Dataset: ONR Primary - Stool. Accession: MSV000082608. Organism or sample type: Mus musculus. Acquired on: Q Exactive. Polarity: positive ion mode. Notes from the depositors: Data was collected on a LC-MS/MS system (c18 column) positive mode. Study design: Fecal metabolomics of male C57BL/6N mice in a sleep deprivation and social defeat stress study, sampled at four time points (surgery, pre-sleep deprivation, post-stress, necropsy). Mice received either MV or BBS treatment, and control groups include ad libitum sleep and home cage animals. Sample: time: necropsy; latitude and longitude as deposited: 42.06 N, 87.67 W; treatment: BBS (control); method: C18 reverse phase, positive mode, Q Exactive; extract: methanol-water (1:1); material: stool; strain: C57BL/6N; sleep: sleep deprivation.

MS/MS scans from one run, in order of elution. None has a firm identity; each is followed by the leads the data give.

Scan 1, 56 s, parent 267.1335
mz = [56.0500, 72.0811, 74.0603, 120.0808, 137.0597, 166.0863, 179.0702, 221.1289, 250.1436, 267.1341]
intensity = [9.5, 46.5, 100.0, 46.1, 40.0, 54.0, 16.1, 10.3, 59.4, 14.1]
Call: Likely H-Thr-Phe-OH, CC(O)C(N)C(=O)NC(Cc1ccccc1)C(=O)O or a close isomer (C13H18N2O4, [M+H]+). Class: Carboxylic acids and derivatives. (p = 0.82).
Structure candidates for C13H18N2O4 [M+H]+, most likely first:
  0.82 H-Thr-Phe-OH, CC(O)C(N)C(=O)NC(Cc1ccccc1)C(=O)O
  0.18 none of these
Annotated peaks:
  56.0500 = C3H6N+
  72.0811 = C4H10N+
  74.0603 = C3H8NO+
  120.0808 = C8H10N+
  137.0597 = C8H9O2+
  166.0863 = C9H12NO2+
  179.0702 = C10H11O3+ loss of C3H8N2O
  221.1289 = C12H17N2O2+ loss of CH2O2
  267.1341 = C13H19N2O4+ (precursor)

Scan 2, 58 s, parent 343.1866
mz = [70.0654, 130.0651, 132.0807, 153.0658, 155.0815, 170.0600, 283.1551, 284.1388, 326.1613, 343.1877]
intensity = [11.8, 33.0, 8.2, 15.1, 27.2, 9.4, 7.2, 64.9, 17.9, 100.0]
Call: [M+H]+ of C17H22N6O2; a weak lead is NC(N)=NCCCC1NC(=O)C(Cc2c[nH]c3ccccc23)NC1=O or something close to it. (p = 0.55).
Structure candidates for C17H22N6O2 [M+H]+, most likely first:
  0.55 NC(N)=NCCCC1NC(=O)C(Cc2c[nH]c3ccccc23)NC1=O
  0.45 none of these
Annotated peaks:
  70.0654 = C4H8N+
  130.0651 = C9H8N+
  132.0807 = C9H10N+
  153.0658 = C7H9N2O2+
  155.0815 = C7H11N2O2+
  170.0600 = C11H8NO+
  283.1551 = C16H19N4O+ loss of CH4N2O
  284.1388 = C16H18N3O2+ loss of CH5N3
  326.1613 = C17H20N5O2+ loss of NH3
  343.1877 = C17H23N6O2+ (precursor)

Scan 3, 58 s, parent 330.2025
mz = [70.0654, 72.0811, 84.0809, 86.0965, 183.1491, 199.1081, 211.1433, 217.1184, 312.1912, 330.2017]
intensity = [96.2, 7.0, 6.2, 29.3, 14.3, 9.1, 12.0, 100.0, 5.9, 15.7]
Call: [M+H]+ of C15H27N3O5; a weak lead is Ile-Pro-Thr, CCC(C)C(N)C(=O)N1CCCC1C(=O)NC(C(=O)O)C(C)O or something close to it. Class: Carboxylic acids and derivatives. (p = 0.61).
Structure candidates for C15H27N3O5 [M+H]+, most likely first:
  0.61 Ile-Pro-Thr, CCC(C)C(N)C(=O)N1CCCC1C(=O)NC(C(=O)O)C(C)O
  0.12 Leu-Pro-Thr, CC(C)CC(N)C(=O)N1CCCC1C(=O)NC(C(=O)O)C(C)O
  0.27 none of these
Annotated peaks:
  70.0654 = C4H8N+
  72.0811 = C4H10N+
  84.0809 = C5H10N+
  86.0965 = C5H12N+
  183.1491 = C10H19N2O+
  199.1081 = C9H15N2O3+
  211.1433 = C11H19N2O2+
  217.1184 = C9H17N2O4+
  312.1912 = C15H26N3O4+ loss of H2O
  330.2017 = C15H28N3O5+ (precursor)

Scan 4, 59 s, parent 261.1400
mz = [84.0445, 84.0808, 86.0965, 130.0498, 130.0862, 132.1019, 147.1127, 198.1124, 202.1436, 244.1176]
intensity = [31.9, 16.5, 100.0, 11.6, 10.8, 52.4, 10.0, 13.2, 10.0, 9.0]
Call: By mass alone: 147.1127 C6H15N2O2+, 86.0965 C5H12N+, 84.0445 C4H6NO+. No formula scored well. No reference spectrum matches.

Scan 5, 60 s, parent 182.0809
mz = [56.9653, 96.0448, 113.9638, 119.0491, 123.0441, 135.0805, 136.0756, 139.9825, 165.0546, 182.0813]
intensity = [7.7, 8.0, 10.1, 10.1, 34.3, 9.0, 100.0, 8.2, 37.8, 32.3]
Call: Likely Tyrosine, NC(Cc1ccc(O)cc1)C(=O)O (C9H11NO3, [M+H]+). (p = 0.89).
Structure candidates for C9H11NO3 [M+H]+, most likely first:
  0.89 Tyrosine, NC(Cc1ccc(O)cc1)C(=O)O
  0.11 none of these
Annotated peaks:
  96.0448 = C5H6NO+ loss of C4H6O2
  119.0491 = C8H7O+ loss of CH5NO2
  123.0441 = C7H7O2+ loss of C2H5NO
  136.0756 = C8H10NO+ tyrosine immonium
  165.0546 = C9H9O3+ loss of NH3
  182.0813 = C9H12NO3+ (precursor)

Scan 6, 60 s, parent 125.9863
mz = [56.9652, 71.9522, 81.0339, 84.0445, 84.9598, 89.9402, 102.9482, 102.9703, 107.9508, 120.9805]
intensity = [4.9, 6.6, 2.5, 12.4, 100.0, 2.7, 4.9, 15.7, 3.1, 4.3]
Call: Reads as calcium adduct ion (CaC3H4NO2+). (p = 0.65)

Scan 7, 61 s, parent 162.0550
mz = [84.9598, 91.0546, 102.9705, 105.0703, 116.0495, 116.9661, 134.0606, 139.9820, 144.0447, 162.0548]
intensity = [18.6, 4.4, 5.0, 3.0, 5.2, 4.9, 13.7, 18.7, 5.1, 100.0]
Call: Tentative composition C9H8NO2+.

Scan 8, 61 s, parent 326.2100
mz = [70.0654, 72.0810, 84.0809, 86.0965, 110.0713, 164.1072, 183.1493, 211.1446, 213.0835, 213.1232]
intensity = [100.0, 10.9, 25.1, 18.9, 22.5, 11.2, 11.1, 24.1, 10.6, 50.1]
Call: Ranked ion formulas (unconfirmed): C13H32N3O4S+ (score 0.77, explains 76%). If right, neutral C13H31N3O4S, [M+H]+. Under C13H32N3O4S+: assigned ions: 211.1446 C11H19N2O2+, 183.1493 C10H19N2O+, 164.1072 C10H14NO+, 110.0713 C5H8N3+, 86.0965 C5H12N+, 84.0809 C5H10N+, 72.0810 C4H10N+, 70.0654 C4H8N+. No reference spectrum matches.

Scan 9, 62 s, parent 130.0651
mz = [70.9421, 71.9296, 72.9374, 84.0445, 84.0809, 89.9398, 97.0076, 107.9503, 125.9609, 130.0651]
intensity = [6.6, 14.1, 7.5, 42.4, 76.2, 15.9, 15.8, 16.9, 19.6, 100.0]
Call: Ion formula C9H8N+; adduct and structure open. May be an in-source fragment. Much of the strong signal is not assigned to this ion.

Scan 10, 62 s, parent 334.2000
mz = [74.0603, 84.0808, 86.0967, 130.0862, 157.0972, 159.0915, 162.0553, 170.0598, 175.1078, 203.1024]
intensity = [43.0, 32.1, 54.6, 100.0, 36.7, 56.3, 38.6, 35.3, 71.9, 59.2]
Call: By mass alone: 159.0915 C10H11N2+, 157.0972 C7H13N2O2+, 130.0862 C6H12NO2+, 86.0967 C5H12N+, 84.0808 C5H10N+, 74.0603 C3H8NO+. No formula scored well. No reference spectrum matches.

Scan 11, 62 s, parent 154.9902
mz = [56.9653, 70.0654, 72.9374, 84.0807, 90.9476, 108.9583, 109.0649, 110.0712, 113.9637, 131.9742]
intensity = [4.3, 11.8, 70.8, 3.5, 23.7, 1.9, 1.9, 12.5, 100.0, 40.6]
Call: Likely inorganic or metal-containing ion. (p = 0.80)

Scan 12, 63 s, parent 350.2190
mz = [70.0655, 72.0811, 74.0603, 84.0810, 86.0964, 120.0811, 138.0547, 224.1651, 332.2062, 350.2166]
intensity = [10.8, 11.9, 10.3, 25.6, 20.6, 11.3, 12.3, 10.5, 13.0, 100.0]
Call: By mass alone: 138.0547 C7H8NO2+, 120.0811 C8H10N+, 86.0964 C5H12N+, 84.0810 C5H10N+, 74.0603 C3H8NO+, 72.0811 C4H10N+, 70.0655 C4H8N+. No formula scored well. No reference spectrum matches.

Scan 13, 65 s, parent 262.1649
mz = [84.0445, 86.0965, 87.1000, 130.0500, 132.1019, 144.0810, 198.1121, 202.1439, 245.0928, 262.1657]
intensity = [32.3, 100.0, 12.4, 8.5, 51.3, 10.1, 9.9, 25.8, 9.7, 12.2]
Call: Tentative composition C12H24NO5+. A better scan would help confirm this. (p = 0.86).
Structure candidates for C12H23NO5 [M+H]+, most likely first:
  0.07 CCCC(C)(NC(=O)COCCOC)C(=O)OC
  0.03 CC(=O)OCCCCCN1CC(O)C(O)C1CO
  0.90 none of these
Annotated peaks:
  84.0445 = C4H6NO+
  86.0965 = C5H12N+
  130.0500 = C5H8NO3+
  132.1019 = C6H14NO2+
  144.0810 = C10H10N+
  198.1121 = C10H16NO3+ loss of C2H8O2
  202.1439 = C10H20NO3+ loss of C2H4O2
  262.1657 = C12H24NO5+ (precursor)

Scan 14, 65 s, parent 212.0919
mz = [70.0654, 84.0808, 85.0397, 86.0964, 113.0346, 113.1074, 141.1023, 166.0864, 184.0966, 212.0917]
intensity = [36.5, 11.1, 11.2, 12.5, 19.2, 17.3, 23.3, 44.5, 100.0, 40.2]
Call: Tentative composition C10H14NO4+. (p = 0.76).
Annotated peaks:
  70.0654 = C4H8N+
  84.0808 = C5H10N+
  166.0864 = C9H12NO2+ loss of CH2O2
  184.0966 = C9H14NO3+ loss of CO
  212.0917 = C10H14NO4+ (precursor)

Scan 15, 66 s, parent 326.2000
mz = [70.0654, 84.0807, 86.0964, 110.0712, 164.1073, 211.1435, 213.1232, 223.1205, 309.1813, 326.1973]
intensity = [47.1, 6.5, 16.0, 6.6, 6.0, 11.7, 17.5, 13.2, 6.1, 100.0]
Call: By mass alone: 164.1073 C10H14NO+, 110.0712 C5H8N3+, 86.0964 C5H12N+, 84.0807 C5H10N+, 70.0654 C4H8N+. No formula scored well. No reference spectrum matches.

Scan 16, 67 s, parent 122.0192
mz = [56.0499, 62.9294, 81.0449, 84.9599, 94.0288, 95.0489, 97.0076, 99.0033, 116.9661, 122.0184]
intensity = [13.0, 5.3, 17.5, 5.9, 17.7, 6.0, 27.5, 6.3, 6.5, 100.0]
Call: No formula scored well. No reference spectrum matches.

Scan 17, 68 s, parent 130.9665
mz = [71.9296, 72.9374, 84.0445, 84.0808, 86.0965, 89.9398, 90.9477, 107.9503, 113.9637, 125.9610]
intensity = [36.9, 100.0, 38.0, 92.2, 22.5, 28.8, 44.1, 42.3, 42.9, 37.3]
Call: Likely inorganic or metal-containing ion. (p = 0.80)

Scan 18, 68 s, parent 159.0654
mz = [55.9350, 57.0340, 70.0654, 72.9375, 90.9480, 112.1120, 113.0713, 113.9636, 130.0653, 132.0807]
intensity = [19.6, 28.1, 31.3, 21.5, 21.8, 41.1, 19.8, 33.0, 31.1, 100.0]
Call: By mass alone: 113.0713 C5H9N2O+, 57.0340 C3H5O+. No formula scored well. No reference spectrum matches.

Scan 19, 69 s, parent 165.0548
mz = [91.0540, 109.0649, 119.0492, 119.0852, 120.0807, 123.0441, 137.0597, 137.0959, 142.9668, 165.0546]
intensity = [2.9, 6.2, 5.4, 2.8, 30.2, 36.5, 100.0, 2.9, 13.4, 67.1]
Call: Losses from the precursor: CO to 137.0597, C2H2O to 123.0441. By mass alone: 123.0441 C7H7O2+, 109.0649 C7H9O+. No formula scored well. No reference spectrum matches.

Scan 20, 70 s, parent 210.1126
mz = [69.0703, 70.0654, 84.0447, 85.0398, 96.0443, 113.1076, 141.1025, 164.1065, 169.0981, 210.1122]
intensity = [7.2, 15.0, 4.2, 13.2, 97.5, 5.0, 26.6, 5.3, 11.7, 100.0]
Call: Ion formula C11H16NO3+; adduct and structure open. A better scan would help confirm this. (p = 0.96).
Annotated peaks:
  69.0703 = C5H9+
  70.0654 = C4H8N+
  84.0447 = C4H6NO+
  96.0443 = C5H6NO+
  164.1065 = C10H14NO+ loss of CH2O2
  210.1122 = C11H16NO3+ (precursor)

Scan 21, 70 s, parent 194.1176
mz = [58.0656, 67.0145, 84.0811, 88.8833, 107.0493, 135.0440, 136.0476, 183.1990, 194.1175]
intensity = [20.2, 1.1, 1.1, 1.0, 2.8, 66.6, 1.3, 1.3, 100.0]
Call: C11H16NO2+; most likely C11H16NO2 as [M]+. No structure assigned. (p = 0.88).
Structure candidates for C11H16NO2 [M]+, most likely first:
  0.50 (4-carboxyphenyl)methyl-trimethylazanium, C[N+](C)(C)Cc1ccc(C(=O)O)cc1
  0.06 (3-carboxyphenyl)methyl-trimethylazanium, C[N+](C)(C)Cc1cccc(C(=O)O)c1
  0.44 none of these
Annotated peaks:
  58.0656 = C3H8N+
  107.0493 = C7H7O+ loss of C4H9NO
  135.0440 = C8H7O2+ loss of C3H9N
  194.1175 = C11H16NO2+ (precursor)

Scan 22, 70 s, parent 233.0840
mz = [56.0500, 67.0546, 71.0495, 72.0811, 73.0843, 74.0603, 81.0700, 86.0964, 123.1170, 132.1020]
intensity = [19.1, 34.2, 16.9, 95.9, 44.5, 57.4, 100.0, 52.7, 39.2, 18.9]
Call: By mass alone: 123.1170 C9H15+, 81.0700 C6H9+, 71.0495 C4H7O+, 67.0546 C5H7+. No formula scored well. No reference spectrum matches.

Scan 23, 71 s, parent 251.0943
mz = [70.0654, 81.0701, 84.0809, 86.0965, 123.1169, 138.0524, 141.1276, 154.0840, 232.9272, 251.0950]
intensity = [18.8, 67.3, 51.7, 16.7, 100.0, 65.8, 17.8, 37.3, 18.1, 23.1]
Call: By mass alone: 141.1276 C9H17O+, 123.1169 C9H15+, 86.0965 C5H12N+, 84.0809 C5H10N+, 81.0701 C6H9+, 70.0654 C4H8N+. No formula scored well. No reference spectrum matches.

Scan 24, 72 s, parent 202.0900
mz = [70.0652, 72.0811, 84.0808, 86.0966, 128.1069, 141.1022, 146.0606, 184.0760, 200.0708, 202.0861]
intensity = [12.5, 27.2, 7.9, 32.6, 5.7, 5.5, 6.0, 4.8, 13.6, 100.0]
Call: By mass alone: 141.1022 C7H13N2O+, 128.1069 C7H14NO+, 86.0966 C5H12N+, 84.0808 C5H10N+, 72.0811 C4H10N+, 70.0652 C4H8N+. No formula scored well. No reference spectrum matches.

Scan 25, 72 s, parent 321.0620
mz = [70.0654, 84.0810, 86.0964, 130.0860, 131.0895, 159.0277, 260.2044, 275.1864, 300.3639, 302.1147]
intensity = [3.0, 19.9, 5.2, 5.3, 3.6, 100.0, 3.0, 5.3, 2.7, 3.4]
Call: Tentatively 5'-Methylthioinosine, CSCC1OC(n2cnc3c(=O)[nH]cnc32)C(O)C1O (C11H14N4O4S, [M+Na]+). (p = 0.54).
Structure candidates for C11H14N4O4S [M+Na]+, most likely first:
  0.54 5'-Methylthioinosine, CSCC1OC(n2cnc3c(=O)[nH]cnc32)C(O)C1O
  0.05 CC1(n2cnc3c(=O)[nH]cnc32)OC(CO)C(O)C1S
  0.04 CSC1OC(Cn2cnc3c(=O)[nH]cnc32)C(O)C1O
  0.37 none of these
Annotated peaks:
  84.0810 = C5H10N+
  86.0964 = C5H12N+
  130.0860 = C6H12NO2+
  159.0277 = C5H4N4NaO+

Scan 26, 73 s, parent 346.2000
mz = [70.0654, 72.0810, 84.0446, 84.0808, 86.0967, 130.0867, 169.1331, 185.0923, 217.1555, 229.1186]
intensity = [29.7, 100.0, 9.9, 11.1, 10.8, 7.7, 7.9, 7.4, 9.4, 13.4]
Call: By mass alone: 130.0867 C6H12NO2+, 86.0967 C5H12N+, 84.0808 C5H10N+, 84.0446 C4H6NO+, 72.0810 C4H10N+, 70.0654 C4H8N+. No formula scored well. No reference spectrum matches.

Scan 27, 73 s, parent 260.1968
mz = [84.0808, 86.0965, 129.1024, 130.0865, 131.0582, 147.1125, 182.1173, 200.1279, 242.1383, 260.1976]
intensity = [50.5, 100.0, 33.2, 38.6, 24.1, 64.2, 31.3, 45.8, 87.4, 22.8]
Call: [M+H]+ of C12H25N3O3; a weak lead is isoleucyl-lysine, CCC(C)C(N)C(=O)NC(CCCCN)C(=O)O or something close to it. (p = 0.58).
Structure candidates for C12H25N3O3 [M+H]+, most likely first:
  0.23 isoleucyl-lysine, CCC(C)C(N)C(=O)NC(CCCCN)C(=O)O
  0.05 leucyllysine, CC(C)CC(N)C(=O)NC(CCCCN)C(=O)O
  0.72 none of these
Annotated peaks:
  84.0808 = C5H10N+
  86.0965 = C5H12N+
  129.1024 = C6H13N2O+
  130.0865 = C6H12NO2+
  147.1125 = C6H15N2O2+
  182.1173 = C10H16NO2+ loss of C2H10N2O
  200.1279 = C10H18NO3+ loss of C2H8N2
  260.1976 = C12H26N3O3+ (precursor)

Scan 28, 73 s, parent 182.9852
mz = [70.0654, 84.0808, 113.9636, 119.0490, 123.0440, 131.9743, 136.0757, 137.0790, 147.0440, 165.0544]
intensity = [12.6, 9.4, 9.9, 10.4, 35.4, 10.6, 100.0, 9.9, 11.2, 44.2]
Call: No formula scored well. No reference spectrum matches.

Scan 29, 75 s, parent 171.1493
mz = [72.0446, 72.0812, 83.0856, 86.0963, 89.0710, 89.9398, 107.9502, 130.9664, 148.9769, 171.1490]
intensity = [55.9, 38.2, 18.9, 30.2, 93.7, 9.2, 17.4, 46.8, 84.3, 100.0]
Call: Tentatively 3-Cyclohexyl-1,1-dimethylurea, CN(C)C(=O)NC1CCCCC1 (C9H18N2O, [M+H]+). (p = 0.58).
Structure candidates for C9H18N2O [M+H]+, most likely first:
  0.58 3-Cyclohexyl-1,1-dimethylurea, CN(C)C(=O)NC1CCCCC1
  0.42 none of these
Annotated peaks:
  72.0446 = C3H6NO+ loss of C6H13N
  72.0812 = C4H10N+ loss of C5H9NO
  83.0856 = C6H11+ loss of C3H8N2O
  86.0963 = C5H12N+ loss of C4H7NO
  89.0710 = C3H9N2O+ loss of C6H10
  171.1490 = C9H19N2O+ (precursor)

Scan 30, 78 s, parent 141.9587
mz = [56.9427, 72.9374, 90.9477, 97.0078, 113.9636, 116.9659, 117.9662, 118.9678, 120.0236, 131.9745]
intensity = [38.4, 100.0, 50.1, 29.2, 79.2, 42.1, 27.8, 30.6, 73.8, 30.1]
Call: Likely inorganic or metal-containing ion. (p = 0.80)
